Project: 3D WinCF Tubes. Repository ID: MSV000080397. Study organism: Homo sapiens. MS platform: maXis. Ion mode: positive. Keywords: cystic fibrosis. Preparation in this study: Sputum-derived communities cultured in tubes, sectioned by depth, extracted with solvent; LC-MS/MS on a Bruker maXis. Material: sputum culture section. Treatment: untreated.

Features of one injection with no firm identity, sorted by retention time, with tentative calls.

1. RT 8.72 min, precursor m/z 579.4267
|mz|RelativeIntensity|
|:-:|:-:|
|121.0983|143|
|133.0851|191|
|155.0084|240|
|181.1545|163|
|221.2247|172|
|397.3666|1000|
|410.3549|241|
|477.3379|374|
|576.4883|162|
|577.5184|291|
No confident match or formula.

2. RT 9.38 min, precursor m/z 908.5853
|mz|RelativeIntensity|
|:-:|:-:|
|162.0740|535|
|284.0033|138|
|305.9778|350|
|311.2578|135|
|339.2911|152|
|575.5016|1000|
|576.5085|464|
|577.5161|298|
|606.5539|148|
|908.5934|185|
Not annotated.

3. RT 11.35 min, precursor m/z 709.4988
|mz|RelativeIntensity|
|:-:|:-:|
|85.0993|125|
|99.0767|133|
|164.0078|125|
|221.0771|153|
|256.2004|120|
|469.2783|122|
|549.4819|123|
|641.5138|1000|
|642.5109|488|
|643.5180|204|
No confident match or formula.
